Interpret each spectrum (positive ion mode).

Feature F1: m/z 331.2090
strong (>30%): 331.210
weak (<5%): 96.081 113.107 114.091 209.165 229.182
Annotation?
Ion formula C15H32NaO6+; adduct and structure open. Another ion of the same compound would help confirm this. tR 505 s.

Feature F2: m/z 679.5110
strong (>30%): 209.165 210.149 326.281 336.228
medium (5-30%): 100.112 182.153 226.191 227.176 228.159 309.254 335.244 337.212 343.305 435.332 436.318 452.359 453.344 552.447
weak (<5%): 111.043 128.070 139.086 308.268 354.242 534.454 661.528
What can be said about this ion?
C36H67N6O6+; most likely C36H66N6O6 as [M+H]+. No structure assigned. tR 534 s.
Assigned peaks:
  552.447: C30H58N5O4+
  453.344: C24H45N4O4+
  452.359: C24H46N5O3+
  435.332: C24H43N4O3+
  337.212: C18H29N2O4+
  336.228: C18H30N3O3+
  335.244: C18H31N4O2+
  326.281: C18H36N3O2+
  309.254: C18H33N2O2+
  228.159: C12H22NO3+
  227.176: C12H23N2O2+
  226.191: C12H24N3O+
  210.149: C12H20NO2+
  209.165: C12H21N2O+
  182.153: C11H20NO+
  139.086: C7H11N2O+
  128.070: C6H10NO2+
  100.112: C6H14N+
Ranked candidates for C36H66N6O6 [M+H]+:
  O=C1CCCCC(=O)NCCCCCCNC(=O)CCCCC(=O)NCCCCCCNC(=O)CCCCC(=O)NCCCCCCN1: 49%
  CC(C)CC1CNC(=O)CCCCC(=O)NCC(CC(C)C)NC(=O)CCCCC(=O)NC(CC(C)C)CNC(=O)CCCCC(=O)N1 (in silico): 4%
  other: 47%

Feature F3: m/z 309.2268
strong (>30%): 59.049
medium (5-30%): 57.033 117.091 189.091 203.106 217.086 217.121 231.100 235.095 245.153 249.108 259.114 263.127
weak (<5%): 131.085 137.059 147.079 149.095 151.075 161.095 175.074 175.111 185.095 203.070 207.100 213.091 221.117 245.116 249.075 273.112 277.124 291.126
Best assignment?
C15H33O6+; most likely C15H32O6 as [M+H]+. No structure assigned. tR 504 s.
Assigned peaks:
  161.095: C11H13O+
  117.091: C6H13O2+
  59.049: C3H7O+
  57.033: C3H5O+
Ranked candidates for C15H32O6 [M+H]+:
  PPG (5), CC(O)COC(C)COC(C)COC(C)COC(C)CO: 24%
  other: 76%

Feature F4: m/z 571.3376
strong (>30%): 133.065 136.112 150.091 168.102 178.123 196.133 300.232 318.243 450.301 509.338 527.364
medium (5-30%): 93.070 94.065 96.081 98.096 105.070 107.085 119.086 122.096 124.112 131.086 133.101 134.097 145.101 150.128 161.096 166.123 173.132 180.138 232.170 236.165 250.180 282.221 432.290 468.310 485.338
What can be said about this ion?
C32H47N2O7+; most likely C32H46N2O7 as [M+H]+. No structure assigned. A better scan would help confirm this. tR 597 s.
Assigned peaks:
  509.338: C31H45N2O4+
  485.338: C29H45N2O4+
  468.310: C29H42NO4+
  450.301: C29H40NO3+
  432.290: C29H38NO2+
  318.243: C20H32NO2+
  300.232: C20H30NO+
  282.221: C20H28N+
  250.180: C15H24NO2+
  236.165: C14H22NO2+
  232.170: C15H22NO+
  196.133: C11H18NO2+
  180.138: C11H18NO+
  178.123: C11H16NO+
  173.132: C13H17+
  168.102: C9H14NO2+
  166.123: C10H16NO+
  161.096: C11H13O+
  150.128: C10H16N+
  150.091: C9H12NO+
  145.101: C11H13+
  136.112: C9H14N+
  134.097: C9H12N+
  133.101: C10H13+
  133.065: C9H9O+
  131.086: C10H11+
  124.112: C8H14N+
  122.096: C8H12N+
  119.086: C9H11+
  107.085: C8H11+
  105.070: C8H9+
  98.096: C6H12N+
  96.081: C6H10N+
  94.065: C6H8N+
  93.070: C7H9+

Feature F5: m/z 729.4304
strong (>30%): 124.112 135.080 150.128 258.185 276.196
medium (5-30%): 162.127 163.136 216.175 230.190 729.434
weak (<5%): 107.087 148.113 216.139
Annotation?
Tentative composition C40H61N2O10+. tR 504 s.
Assigned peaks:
  729.434: precursor
  276.196: C17H26NO2+
  258.185: C17H24NO+
  230.190: C16H24N+
  216.175: C15H22N+
  163.136: C11H17N+•
  162.127: C11H16N+
  150.128: C10H16N+
  135.080: C9H11O+
  124.112: C8H14N+

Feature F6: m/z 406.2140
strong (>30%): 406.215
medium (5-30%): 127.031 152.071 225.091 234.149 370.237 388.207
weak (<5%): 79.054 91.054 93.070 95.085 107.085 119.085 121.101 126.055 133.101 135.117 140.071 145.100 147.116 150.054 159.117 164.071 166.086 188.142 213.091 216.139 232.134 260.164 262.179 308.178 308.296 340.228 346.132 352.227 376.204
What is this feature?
Neutral losses: CH2O to 376.204, HCl to 370.237. Fragments with one fitting formula: 166.086 C9H12NO2+, 159.117 C12H15+, 152.071 C8H10NO2+, 140.071 C7H10NO2+, 135.117 C10H15+, 133.101 C10H13+, 126.055 C6H8NO2+, 121.101 C9H13+, 119.085 C9H11+, 107.085 C8H11+, 95.085 C7H11+, 93.070 C7H9+, 91.054 C7H7+, 79.054 C6H7+. No confident formula. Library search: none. tR 558 s.

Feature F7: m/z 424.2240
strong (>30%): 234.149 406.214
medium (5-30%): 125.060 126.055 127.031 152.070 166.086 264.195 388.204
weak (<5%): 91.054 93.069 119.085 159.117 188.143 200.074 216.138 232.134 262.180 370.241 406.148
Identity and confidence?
C23H35ClNO4+; most likely C23H34ClNO4 as [M+H]+. No structure assigned. tR 512 s.
Assigned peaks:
  406.214: C23H33ClNO3+
  388.204: C23H31ClNO2+
  264.195: C16H26NO2+
  234.149: C14H20NO2+
  232.134: C14H18NO2+
  216.138: C14H18NO+
  166.086: C9H12NO2+
  152.070: C8H10NO2+
  127.031: C7H8Cl+
  126.055: C6H8NO2+
  125.060: C7H9O2+
  91.054: C7H7+

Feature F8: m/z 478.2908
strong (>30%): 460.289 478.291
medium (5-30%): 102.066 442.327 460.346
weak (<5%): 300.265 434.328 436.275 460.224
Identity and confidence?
Tentative composition C25H40N3O6+. A better scan would help confirm this. tR 509 s.

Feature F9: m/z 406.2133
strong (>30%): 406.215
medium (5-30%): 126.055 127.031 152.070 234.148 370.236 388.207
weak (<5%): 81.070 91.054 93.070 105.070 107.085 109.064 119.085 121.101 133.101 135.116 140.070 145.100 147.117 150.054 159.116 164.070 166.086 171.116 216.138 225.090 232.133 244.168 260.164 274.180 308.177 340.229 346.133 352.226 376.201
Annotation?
Neutral losses: HCl to 370.236. Fragments with one fitting formula: 171.116 C13H15+, 152.070 C8H10NO2+, 150.054 C8H8NO2+, 147.117 C11H15+, 140.070 C7H10NO2+, 133.101 C10H13+, 126.055 C6H8NO2+, 121.101 C9H13+, 119.085 C9H11+, 109.064 C7H9O+, 107.085 C8H11+, 105.070 C8H9+, 93.070 C7H9+, 91.054 C7H7+, 81.070 C6H9+. Commonly read as 91.054 (benzyl or tropylium), though other structures fit. No confident formula. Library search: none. tR 535 s.

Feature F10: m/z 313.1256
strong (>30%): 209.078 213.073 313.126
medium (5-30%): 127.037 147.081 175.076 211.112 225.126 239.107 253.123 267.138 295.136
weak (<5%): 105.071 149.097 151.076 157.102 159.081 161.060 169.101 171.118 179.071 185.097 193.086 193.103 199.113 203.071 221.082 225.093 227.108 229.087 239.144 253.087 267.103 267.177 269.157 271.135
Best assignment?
Tentative composition C13H22NaO7+. The call may need more than this one scan. tR 564 s.
Assigned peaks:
  313.126: precursor
  221.082: C12H13O4+
  213.073: C8H14NaO5+
  209.078: C9H14NaO4+
  203.071: C12H11O3+
  175.076: C11H11O2+
  159.081: C11H11O+
  147.081: C10H11O+
  127.037: C4H8NaO3+

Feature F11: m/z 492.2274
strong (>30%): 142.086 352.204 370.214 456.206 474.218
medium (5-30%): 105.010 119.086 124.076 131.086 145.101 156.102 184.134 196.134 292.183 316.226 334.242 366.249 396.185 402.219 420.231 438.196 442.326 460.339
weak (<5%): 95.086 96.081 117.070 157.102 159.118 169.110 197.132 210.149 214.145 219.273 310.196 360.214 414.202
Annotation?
Neutral losses: H2O to 474.218, 2 H2O to 456.206, 3 H2O to 438.196. Fragments with one fitting formula: 156.102 C8H14NO2+, 145.101 C11H13+, 142.086 C7H12NO2+, 131.086 C10H11+, 124.076 C7H10NO+, 119.086 C9H11+. Ranked ion formulas (unconfirmed): C24H40Cl2NO5+, score 0.10. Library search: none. tR 562 s.

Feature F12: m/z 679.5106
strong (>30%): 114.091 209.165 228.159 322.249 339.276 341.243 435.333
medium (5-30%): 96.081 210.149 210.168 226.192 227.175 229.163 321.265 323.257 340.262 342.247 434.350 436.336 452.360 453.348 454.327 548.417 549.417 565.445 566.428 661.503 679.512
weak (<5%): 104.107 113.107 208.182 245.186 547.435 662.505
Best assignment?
Tentative composition C36H67N6O6+. A better scan would help confirm this. tR 505 s.
Assigned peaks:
  679.512: precursor
  566.428: C30H56N5O5+
  549.417: C34H53N4O2+
  548.417: C30H54N5O4+
  454.327: C24H44N3O5+
  452.360: C24H46N5O3+
  435.333: C24H43N4O3+
  434.350: C24H44N5O2+
  341.243: C18H33N2O4+
  339.276: C18H35N4O2+
  323.257: C20H35O3+
  322.249: C18H32N3O2+
  321.265: C18H33N4O+
  228.159: C12H22NO3+
  227.175: C12H23N2O2+
  226.192: C12H24N3O+
  210.149: C12H20NO2+
  209.165: C12H21N2O+
  114.091: C6H12NO+
  96.081: C6H10N+

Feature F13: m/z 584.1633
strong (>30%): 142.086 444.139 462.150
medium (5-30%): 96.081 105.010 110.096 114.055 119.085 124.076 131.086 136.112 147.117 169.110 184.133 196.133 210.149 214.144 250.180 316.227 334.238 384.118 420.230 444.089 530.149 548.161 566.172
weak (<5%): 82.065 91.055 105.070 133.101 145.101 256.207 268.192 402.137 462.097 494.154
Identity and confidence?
Fragments with one fitting formula: 147.117 C11H15+, 142.086 C7H12NO2+, 136.112 C9H14N+, 131.086 C10H11+, 124.076 C7H10NO+, 119.085 C9H11+, 114.055 C5H8NO2+, 110.096 C7H12N+, 96.081 C6H10N+. Ranked ion formulas (unconfirmed): C26H36NO8P2S+, score 0.09. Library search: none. tR 630 s.

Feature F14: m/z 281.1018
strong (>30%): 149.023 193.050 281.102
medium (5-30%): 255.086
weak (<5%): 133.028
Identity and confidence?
Tentative composition C14H17O6+. tR 481 s.
Assigned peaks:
  281.102: precursor
  255.086: C12H15O6+
  193.050: C10H9O4+
  149.023: C8H5O3+
  133.028: C8H5O2+
Ranked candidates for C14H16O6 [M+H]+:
  O=C1OCCOCCOCCOC(=O)c2cccc1c2: 26%
  O=C1OCCOCCOCCOC(=O)c2ccccc21 (in silico): 3%
  other: 71%

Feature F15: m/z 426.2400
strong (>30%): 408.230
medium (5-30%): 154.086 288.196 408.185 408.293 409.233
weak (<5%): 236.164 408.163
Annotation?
Tentatively CC(=CCC1CCCC2(CCCC2C(C)C=CC(O)C=C(Cl)CCO)N1)C(=O)O (C23H36ClNO4, [M+H]+). tR 566 s.
Assigned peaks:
  408.230: C23H35ClNO3+
  288.196: C18H26NO2+
  154.086: C8H12NO2+
Ranked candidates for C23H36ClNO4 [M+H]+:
  CC(=CCC1CCCC2(CCCC2C(C)C=CC(O)C=C(Cl)CCO)N1)C(=O)O: 52%
  other: 48%

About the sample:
Source given for the study: environmental samples
MS platform: Q Exactive
Study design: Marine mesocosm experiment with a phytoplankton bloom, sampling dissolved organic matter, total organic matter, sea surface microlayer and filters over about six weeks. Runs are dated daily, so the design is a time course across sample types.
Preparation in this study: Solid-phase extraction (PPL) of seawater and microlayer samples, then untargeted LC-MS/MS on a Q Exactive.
Extract: solid-phase extraction (PPL)
Material: total organic matter
Setting: seaspray mesocosm
Study: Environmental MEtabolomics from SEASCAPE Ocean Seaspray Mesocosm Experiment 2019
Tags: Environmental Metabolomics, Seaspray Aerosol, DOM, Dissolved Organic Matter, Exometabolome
